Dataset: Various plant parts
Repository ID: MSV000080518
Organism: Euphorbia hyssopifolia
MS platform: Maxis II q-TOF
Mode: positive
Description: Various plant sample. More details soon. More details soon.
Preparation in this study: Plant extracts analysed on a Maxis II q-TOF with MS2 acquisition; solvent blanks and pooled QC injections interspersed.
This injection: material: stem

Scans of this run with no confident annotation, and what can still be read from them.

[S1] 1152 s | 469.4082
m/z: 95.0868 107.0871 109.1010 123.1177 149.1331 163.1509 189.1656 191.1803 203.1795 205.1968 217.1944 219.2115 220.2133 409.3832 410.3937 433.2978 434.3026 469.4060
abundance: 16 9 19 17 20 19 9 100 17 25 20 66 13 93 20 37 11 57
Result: C32H53O2+; most likely C32H52O2 as [M+H]+. No structure assigned. Likely class: Prenol lipids. A better scan would help confirm this.
Annotated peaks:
- 109.1010 C8H13+
- 191.1803 C14H23+
- 217.1944 C16H25+
- 219.2115 C16H27+
- 409.3832 C30H49+ (loss of C2H4O2)
- 469.4060 C32H53O2+ (precursor)
Chance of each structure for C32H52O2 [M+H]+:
- beta-amyrin acetate, CC(=O)OC1CCC2(C)C(CCC3(C)C2CC=C2C4CC(C)(C)CCC4(C)CCC23C)C1(C)C 0.06
- CC(=O)OC1CCC2(C)C(CCC3(C)C2CC=C2C4C(C)C(C)CCC4(C)CCC23C)C1(C)C 0.06
- something else 0.88

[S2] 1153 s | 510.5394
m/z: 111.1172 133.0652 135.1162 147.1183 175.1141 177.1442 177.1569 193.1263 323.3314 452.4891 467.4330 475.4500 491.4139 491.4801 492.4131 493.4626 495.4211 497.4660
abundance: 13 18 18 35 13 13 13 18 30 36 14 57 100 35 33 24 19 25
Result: Low-mass fragments fit 111.1172 C8H15+.

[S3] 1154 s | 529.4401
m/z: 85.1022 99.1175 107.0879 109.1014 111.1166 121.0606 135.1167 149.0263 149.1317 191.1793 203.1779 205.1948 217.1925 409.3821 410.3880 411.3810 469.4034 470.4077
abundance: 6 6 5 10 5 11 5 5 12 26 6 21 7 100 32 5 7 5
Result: Formula candidates: C33H57N2O3+ 0.54. Top candidate: [M+H]+ of C33H56N2O3. Under C33H57N2O3+: fragment formulas: 469.4034 C32H53O2+, 409.3821 C30H49+, 205.1948 C15H25+, 191.1793 C14H23+, 121.0606 C3H9N2O3+, 111.1166 C8H15+, 109.1014 C8H13+, 99.1175 C7H15+.

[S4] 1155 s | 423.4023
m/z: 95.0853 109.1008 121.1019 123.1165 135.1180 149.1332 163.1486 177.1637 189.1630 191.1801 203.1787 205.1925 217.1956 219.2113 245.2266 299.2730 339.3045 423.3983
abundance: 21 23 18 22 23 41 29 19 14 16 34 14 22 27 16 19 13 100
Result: Best ion formula, uncertain: C31H51+.
Annotated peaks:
- 95.0853 C7H11+
- 109.1008 C8H13+
- 177.1637 C13H21+
- 189.1630 C14H21+
- 191.1801 C14H23+
- 217.1956 C16H25+
- 219.2113 C16H27+
- 245.2266 C18H29+
- 299.2730 C22H35+
- 339.3045 C25H39+ (loss of C6H12)
- 423.3983 C31H51+ (precursor)

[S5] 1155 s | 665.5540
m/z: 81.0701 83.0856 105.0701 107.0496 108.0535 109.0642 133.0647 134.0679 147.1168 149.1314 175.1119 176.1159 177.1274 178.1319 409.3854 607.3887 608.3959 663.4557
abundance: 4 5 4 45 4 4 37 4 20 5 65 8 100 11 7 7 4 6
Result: Low-mass fragments fit 107.0496 C7H7O+.

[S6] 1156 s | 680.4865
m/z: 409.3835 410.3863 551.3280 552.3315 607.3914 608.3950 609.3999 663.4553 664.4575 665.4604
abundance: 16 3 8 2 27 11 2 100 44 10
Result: Best ion formula, uncertain: C42H67NO4P+. Another ion of the same compound would help confirm this.
Annotated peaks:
- 409.3835 C30H49+
- 551.3280 C34H48O4P+
- 607.3914 C38H56O4P+ (loss of C4H11N)
- 663.4553 C42H64O4P+ (loss of NH3)

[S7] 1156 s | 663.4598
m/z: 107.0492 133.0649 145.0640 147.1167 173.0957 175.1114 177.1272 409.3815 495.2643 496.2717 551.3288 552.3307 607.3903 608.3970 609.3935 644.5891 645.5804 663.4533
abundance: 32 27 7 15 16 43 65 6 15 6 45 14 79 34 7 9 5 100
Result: [M+H]+ of C42H63O4P; best candidate, uncertain: Tris(2,4-di-tert-butylphenyl)phosphate, CC(C)(C)c1ccc(OP(=O)(Oc2ccc(C(C)(C)C)cc2C(C)(C)C)Oc2ccc(C(C)(C)C)cc2C(C)(C)C)c(C(C)(C)C)c1.
Annotated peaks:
- 107.0492 C7H7O+
- 133.0649 C9H9O+
- 145.0640 C10H9O+
- 173.0957 C12H13O+
- 175.1114 C12H15O+
- 177.1272 C12H17O+
- 409.3815 C30H49+
- 495.2643 C30H40O4P+
- 551.3288 C34H48O4P+
- 607.3903 C38H56O4P+ (loss of C4H8)
- 608.3970 C38H57O4P+•
- 663.4533 C42H64O4P+ (precursor)
Chance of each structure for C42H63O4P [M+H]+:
- Tris(2,4-di-tert-butylphenyl)phosphate, CC(C)(C)c1ccc(OP(=O)(Oc2ccc(C(C)(C)C)cc2C(C)(C)C)Oc2ccc(C(C)(C)C)cc2C(C)(C)C)c(C(C)(C)C)c1 0.50
- tris[2,4-bis(2-methylpropyl)phenyl] phosphate, CC(C)Cc1ccc(OP(=O)(Oc2ccc(CC(C)C)cc2CC(C)C)Oc2ccc(CC(C)C)cc2CC(C)C)c(CC(C)C)c1 0.06
- tris(2,3-ditert-butylphenyl) phosphate, CC(C)(C)c1cccc(OP(=O)(Oc2cccc(C(C)(C)C)c2C(C)(C)C)Oc2cccc(C(C)(C)C)c2C(C)(C)C)c1C(C)(C)C 0.04
- tris(2,6-ditert-butylphenyl) phosphate, CC(C)(C)c1cccc(C(C)(C)C)c1OP(=O)(Oc1c(C(C)(C)C)cccc1C(C)(C)C)Oc1c(C(C)(C)C)cccc1C(C)(C)C 0.04
- something else 0.36

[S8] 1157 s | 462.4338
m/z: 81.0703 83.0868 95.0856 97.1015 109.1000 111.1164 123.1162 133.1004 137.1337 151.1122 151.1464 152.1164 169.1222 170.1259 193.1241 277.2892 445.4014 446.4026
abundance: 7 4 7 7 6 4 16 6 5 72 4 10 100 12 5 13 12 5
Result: C30H56NO2+; most likely C30H52O2 as [M+NH4]+. No structure assigned.
Annotated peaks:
- 81.0703 C6H9+
- 95.0856 C7H11+
- 97.1015 C7H13+
- 133.1004 C10H13+
- 151.1122 C10H15O+
- 169.1222 C10H17O2+
- 277.2892 C20H37+

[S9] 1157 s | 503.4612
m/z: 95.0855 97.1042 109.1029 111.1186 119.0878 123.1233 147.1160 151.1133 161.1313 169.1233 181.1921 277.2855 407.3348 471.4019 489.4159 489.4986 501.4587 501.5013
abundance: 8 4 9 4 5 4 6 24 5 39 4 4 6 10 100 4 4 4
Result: Best ion formula, uncertain: C32H59N2O2+. Another ion of the same compound would help confirm this. Some main peaks are unassigned, so the spectrum may be mixed.

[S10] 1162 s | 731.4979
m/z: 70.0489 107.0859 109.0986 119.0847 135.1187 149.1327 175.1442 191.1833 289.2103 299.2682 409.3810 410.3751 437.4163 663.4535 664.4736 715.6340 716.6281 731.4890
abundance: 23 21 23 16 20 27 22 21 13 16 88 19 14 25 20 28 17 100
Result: Low-mass fragments fit 107.0859 C8H11+.

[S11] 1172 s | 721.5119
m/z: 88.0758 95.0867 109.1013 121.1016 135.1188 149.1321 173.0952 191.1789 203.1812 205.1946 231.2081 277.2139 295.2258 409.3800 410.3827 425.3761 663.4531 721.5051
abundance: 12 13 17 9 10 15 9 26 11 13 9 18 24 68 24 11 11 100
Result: Best ion formula, uncertain: C44H70N2O4P+. Another ion of the same compound would help confirm this.

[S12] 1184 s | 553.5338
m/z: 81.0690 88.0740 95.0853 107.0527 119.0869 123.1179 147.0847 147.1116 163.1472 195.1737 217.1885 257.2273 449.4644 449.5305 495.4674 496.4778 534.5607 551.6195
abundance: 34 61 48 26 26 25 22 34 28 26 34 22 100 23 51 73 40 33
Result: Composition C34H69N2O3+; not identified further. Another ion of the same compound would help confirm this.

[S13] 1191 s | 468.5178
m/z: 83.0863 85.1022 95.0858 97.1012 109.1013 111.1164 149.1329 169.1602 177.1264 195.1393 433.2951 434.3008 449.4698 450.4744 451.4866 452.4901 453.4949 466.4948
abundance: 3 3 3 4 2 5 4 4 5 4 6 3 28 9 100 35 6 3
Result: C31H66NO+; most likely C31H62O as [M+NH4]+. No structure assigned.
Annotated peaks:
- 111.1164 C8H15+
- 451.4866 C31H63O+ (loss of NH3)

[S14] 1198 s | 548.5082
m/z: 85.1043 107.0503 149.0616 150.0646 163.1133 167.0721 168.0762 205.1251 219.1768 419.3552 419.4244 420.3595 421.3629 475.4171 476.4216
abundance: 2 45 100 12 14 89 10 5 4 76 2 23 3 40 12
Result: Composition C35H66NO3+; not identified further. A better scan would help confirm this.

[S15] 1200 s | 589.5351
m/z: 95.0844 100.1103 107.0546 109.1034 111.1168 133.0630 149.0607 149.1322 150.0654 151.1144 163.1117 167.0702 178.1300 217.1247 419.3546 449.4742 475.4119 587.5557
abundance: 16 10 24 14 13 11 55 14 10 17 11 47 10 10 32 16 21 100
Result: Low-mass fragments fit 163.1117 C11H15O+, 111.1168 C8H15+.

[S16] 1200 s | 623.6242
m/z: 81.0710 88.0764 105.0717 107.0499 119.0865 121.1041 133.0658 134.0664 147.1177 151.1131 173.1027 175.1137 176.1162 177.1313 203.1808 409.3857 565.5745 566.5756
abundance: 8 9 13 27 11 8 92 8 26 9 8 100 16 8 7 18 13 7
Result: Low-mass fragments fit 173.1027 C6H13N4O2+, 107.0499 C7H7O+, 88.0764 C4H10NO+.
